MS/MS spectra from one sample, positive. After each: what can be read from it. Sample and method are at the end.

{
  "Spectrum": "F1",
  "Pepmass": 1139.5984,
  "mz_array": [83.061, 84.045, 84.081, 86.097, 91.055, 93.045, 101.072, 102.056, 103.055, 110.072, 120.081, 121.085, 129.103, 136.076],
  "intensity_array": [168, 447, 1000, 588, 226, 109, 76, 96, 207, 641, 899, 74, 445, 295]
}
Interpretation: By mass alone: 120.081 C8H10N+, 110.072 C5H8N3+, 103.055 C8H7+, 102.056 C4H8NO2+, 101.072 C4H9N2O+, 93.045 C5H5N2+, 91.055 C7H7+, 86.097 C5H12N+, 84.081 C5H10N+, 84.045 C4H6NO+, 83.061 C4H7N2+. Commonly read as 120.081 (phenylalanine immonium), 110.072 (histidine immonium), 91.055 (benzyl or tropylium), though other structures fit. Retention time: 147 s.

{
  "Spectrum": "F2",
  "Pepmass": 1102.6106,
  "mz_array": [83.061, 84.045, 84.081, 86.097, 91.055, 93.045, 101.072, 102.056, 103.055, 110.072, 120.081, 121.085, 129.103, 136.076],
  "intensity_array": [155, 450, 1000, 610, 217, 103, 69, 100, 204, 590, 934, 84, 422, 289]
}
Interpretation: By mass alone: 120.081 C8H10N+, 110.072 C5H8N3+, 103.055 C8H7+, 102.056 C4H8NO2+, 101.072 C4H9N2O+, 93.045 C5H5N2+, 91.055 C7H7+, 86.097 C5H12N+, 84.081 C5H10N+, 84.045 C4H6NO+, 83.061 C4H7N2+. Commonly read as 120.081 (phenylalanine immonium), 110.072 (histidine immonium), 91.055 (benzyl or tropylium), though other structures fit. Retention time: 147 s.

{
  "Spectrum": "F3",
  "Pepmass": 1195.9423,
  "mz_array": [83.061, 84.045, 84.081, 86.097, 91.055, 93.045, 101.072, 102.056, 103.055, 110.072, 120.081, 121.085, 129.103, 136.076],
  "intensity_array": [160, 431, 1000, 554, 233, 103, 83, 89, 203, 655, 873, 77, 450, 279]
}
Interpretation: By mass alone: 120.081 C8H10N+, 110.072 C5H8N3+, 103.055 C8H7+, 102.056 C4H8NO2+, 101.072 C4H9N2O+, 93.045 C5H5N2+, 91.055 C7H7+, 86.097 C5H12N+, 84.081 C5H10N+, 84.045 C4H6NO+, 83.061 C4H7N2+. Commonly read as 120.081 (phenylalanine immonium), 110.072 (histidine immonium), 91.055 (benzyl or tropylium), though other structures fit. Retention time: 147 s.

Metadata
Acquired on: Q Exactive Plus
Preparation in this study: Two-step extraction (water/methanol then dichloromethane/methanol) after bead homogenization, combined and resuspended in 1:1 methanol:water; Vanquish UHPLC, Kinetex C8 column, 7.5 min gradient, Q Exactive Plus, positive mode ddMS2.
Run type: pooled QC
Method: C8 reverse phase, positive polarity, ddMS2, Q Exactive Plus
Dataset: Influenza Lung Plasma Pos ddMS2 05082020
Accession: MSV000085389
